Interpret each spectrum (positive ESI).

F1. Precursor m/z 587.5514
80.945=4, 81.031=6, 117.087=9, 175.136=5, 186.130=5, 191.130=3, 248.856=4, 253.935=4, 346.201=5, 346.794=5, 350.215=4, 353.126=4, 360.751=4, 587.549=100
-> Best ion formula, uncertain: C36H72N2NaO2+. This ion alone may not settle the call. Retention time: 525 s.

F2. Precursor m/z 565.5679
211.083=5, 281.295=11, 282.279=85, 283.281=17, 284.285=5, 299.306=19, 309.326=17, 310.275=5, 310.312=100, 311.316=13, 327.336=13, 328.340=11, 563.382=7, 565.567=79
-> [M+H]+ of C36H72N2O2; probably N-[2-(hexadecanoylamino)ethyl]octadecanamide, CCCCCCCCCCCCCCCCCC(=O)NCCNC(=O)CCCCCCCCCCCCCCC or a near isomer. Confidence 0.71. Retention time: 526 s.
Ranked candidates for C36H72N2O2 [M+H]+: N-[2-(hexadecanoylamino)ethyl]octadecanamide, CCCCCCCCCCCCCCCCCC(=O)NCCNC(=O)CCCCCCCCCCCCCCC (71%); other (29%)

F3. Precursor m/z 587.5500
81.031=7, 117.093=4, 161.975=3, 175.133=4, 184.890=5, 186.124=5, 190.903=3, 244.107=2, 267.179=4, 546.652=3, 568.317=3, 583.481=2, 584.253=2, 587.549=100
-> Best ion formula, uncertain: C36H72N2NaO2+. This ion alone may not settle the call. Retention time: 526 s.

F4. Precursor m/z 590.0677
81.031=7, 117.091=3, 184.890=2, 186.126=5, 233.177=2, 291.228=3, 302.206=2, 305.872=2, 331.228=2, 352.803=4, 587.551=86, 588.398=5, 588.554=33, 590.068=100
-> Reads as inorganic or metal-containing ion. This scan alone may not settle the call. Confidence 0.78. Retention time: 527 s.

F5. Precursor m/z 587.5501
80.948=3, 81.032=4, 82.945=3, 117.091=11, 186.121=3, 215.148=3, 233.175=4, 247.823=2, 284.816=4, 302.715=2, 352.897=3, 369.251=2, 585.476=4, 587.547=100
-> Best ion formula, uncertain: C36H72N2NaO2+. This ion alone may not settle the call. Retention time: 527 s.

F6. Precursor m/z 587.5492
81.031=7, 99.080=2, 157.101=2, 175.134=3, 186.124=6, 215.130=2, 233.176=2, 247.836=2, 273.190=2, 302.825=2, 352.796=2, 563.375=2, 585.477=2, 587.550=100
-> Best ion formula, uncertain: C36H72N2NaO2+. This ion alone may not settle the call. Retention time: 528 s.

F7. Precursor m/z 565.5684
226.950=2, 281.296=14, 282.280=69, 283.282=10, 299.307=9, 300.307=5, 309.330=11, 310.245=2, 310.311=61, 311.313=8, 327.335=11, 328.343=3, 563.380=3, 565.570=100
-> [M+H]+ of C36H72N2O2; probably N-[2-(hexadecanoylamino)ethyl]octadecanamide, CCCCCCCCCCCCCCCCCC(=O)NCCNC(=O)CCCCCCCCCCCCCCC or a near isomer. Class: Fatty Acyls. This scan alone may not settle the call. Confidence 0.74. Retention time: 530 s.
Ranked candidates for C36H72N2O2 [M+H]+: N-[2-(hexadecanoylamino)ethyl]octadecanamide, CCCCCCCCCCCCCCCCCC(=O)NCCNC(=O)CCCCCCCCCCCCCCC (74%); other (26%)

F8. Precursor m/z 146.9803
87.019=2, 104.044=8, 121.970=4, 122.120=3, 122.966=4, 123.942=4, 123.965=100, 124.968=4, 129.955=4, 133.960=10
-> Reads as inorganic or metal-containing ion. Confidence 0.80. Retention time: 530 s.

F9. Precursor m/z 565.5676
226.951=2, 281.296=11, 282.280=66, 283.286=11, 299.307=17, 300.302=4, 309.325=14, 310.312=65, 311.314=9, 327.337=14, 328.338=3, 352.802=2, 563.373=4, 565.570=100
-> [M+H]+ of C36H72N2O2; probably N-[2-(hexadecanoylamino)ethyl]octadecanamide, CCCCCCCCCCCCCCCCCC(=O)NCCNC(=O)CCCCCCCCCCCCCCC or a near isomer. Class: Fatty Acyls. Confidence 0.72. Retention time: 530 s.
Ranked candidates for C36H72N2O2 [M+H]+: N-[2-(hexadecanoylamino)ethyl]octadecanamide, CCCCCCCCCCCCCCCCCC(=O)NCCNC(=O)CCCCCCCCCCCCCCC (72%); other (28%)

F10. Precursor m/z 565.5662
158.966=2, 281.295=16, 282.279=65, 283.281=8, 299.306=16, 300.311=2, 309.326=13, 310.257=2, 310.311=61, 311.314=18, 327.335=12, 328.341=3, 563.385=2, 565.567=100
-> [M+H]+ of C36H72N2O2; probably N-[2-(hexadecanoylamino)ethyl]octadecanamide, CCCCCCCCCCCCCCCCCC(=O)NCCNC(=O)CCCCCCCCCCCCCCC or a near isomer. Class: Fatty Acyls. Confidence 0.73. Retention time: 531 s.
Ranked candidates for C36H72N2O2 [M+H]+: N-[2-(hexadecanoylamino)ethyl]octadecanamide, CCCCCCCCCCCCCCCCCC(=O)NCCNC(=O)CCCCCCCCCCCCCCC (73%); other (27%)

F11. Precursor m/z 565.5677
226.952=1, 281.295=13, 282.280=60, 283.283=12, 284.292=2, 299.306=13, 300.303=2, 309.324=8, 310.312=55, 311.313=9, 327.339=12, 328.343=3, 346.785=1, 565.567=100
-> [M+H]+ of C36H72N2O2; probably N-[2-(hexadecanoylamino)ethyl]octadecanamide, CCCCCCCCCCCCCCCCCC(=O)NCCNC(=O)CCCCCCCCCCCCCCC or a near isomer. Class: Fatty Acyls. Confidence 0.73. Retention time: 532 s.
Ranked candidates for C36H72N2O2 [M+H]+: N-[2-(hexadecanoylamino)ethyl]octadecanamide, CCCCCCCCCCCCCCCCCC(=O)NCCNC(=O)CCCCCCCCCCCCCCC (73%); other (27%)

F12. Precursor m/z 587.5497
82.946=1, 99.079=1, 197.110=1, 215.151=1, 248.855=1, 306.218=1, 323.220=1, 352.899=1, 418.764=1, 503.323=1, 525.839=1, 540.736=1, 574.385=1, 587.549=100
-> Best ion formula, uncertain: C36H72N2NaO2+. This ion alone may not settle the call. Retention time: 532 s.

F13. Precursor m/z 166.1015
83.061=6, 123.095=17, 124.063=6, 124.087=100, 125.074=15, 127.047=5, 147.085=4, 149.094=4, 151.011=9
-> Neutral losses: HNCO to 123.095. Retention time: 533 s.

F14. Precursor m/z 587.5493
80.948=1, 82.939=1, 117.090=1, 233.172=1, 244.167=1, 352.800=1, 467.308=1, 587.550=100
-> Best ion formula, uncertain: C36H72N2NaO2+. This ion alone may not settle the call. Retention time: 533 s.

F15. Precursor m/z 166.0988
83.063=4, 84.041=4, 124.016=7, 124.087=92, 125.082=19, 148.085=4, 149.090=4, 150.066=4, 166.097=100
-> Neutral losses: C2H2O to 124.087. Ion C8H12N3O+, likely [M+H]+ of C8H11N3O; structure open. This scan alone may not settle the call. Confidence 0.85. Retention time: 534 s.

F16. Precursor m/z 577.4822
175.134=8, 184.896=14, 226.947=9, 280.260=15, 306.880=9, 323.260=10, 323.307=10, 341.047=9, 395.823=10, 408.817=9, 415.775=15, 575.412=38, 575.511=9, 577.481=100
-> Best ion formula, uncertain: C36H65O5+. This scan alone may not settle the call. Retention time: 536 s.

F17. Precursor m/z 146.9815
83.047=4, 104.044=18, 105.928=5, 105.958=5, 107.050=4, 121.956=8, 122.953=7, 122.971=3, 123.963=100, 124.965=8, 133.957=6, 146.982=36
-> Reads as inorganic or metal-containing ion. Confidence 0.80. Retention time: 536 s.

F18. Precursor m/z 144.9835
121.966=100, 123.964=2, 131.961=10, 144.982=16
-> Best ion formula, uncertain: C5H2N2NaS+. This scan alone may not settle the call. Much of the strong signal is not assigned to this ion. Retention time: 540 s.

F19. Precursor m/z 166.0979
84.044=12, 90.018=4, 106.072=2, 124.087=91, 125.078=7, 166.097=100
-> Neutral losses: C2H2O to 124.087. Ion C8H12N3O+, likely [M+H]+ of C8H11N3O; structure open. Confidence 0.88. Retention time: 541 s.
Ranked candidates for C8H11N3O [M+H]+: CC(=O)Nc1ccc(C)c(N)n1 (in silico) (7%); CC(=O)Nc1nc(N)ccc1C (in silico) (3%); other (90%)

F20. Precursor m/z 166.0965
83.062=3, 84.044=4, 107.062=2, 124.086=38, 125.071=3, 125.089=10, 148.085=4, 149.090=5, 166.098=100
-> Neutral losses: H2O to 148.085, C2H2O to 124.086. Best ion formula, uncertain: C8H12N3O+. This scan alone may not settle the call. Confidence 0.54. Retention time: 542 s.

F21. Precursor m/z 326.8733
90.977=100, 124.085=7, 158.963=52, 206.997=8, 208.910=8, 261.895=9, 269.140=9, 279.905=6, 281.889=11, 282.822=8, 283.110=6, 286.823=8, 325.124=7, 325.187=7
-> Reads as inorganic or metal-containing ion. This scan alone may not settle the call. Confidence 0.78. Retention time: 543 s.

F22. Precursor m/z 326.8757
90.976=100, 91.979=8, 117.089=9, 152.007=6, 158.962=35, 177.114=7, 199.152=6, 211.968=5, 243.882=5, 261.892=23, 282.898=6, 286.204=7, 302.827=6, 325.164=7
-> Reads as inorganic or metal-containing ion. Confidence 0.80. Retention time: 547 s.

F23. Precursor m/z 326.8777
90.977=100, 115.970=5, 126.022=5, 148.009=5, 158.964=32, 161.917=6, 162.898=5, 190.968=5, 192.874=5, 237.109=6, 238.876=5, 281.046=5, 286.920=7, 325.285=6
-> Reads as salt cluster ion (C2H4O4Cl2F3Na3K+). This scan alone may not settle the call. Confidence 0.92. Retention time: 548 s.

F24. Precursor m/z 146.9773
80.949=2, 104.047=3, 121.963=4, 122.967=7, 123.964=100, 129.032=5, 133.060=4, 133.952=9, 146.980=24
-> Reads as inorganic or metal-containing ion. This scan alone may not settle the call. Confidence 0.63. Retention time: 548 s.

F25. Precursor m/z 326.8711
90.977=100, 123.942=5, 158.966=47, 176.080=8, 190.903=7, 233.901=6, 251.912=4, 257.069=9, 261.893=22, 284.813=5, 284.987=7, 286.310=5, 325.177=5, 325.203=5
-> Reads as inorganic or metal-containing ion. Confidence 0.80. Retention time: 551 s.

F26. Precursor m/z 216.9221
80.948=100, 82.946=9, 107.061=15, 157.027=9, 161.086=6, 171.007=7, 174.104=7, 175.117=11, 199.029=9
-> Reads as salt cluster ion (C2O2ClF3Na3+). This scan alone may not settle the call. Confidence 0.94. Retention time: 552 s.

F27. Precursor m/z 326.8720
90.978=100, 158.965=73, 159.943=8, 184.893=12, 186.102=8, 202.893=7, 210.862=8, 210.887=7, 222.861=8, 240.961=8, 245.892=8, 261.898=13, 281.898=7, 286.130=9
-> Reads as inorganic or metal-containing ion. Confidence 0.80. Retention time: 553 s.

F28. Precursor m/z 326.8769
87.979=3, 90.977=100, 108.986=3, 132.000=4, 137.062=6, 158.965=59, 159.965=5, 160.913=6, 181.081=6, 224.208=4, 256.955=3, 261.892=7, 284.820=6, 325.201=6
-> Reads as salt cluster ion (C2H6O6Cl2Na4K+). Confidence 0.97. Retention time: 554 s.

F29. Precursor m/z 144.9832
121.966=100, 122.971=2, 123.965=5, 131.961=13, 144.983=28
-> Best ion formula, uncertain: C5H2N2NaS+. This scan alone may not settle the call. Much of the strong signal is not assigned to this ion. Retention time: 555 s.

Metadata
Sample origin: Homo sapiens
Mass spectrometer: impact
Preparation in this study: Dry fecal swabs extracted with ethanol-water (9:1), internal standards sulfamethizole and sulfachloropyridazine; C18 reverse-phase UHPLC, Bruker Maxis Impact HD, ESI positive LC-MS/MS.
Sample metadata: time: day 18; clinical group: healthy; extract: ethanol-water (9:1); material: feces; method: C18 reverse phase, ESI positive, Maxis Impact HD
Data set: Malawi Legume Study
Tags: Stool, metabolomics
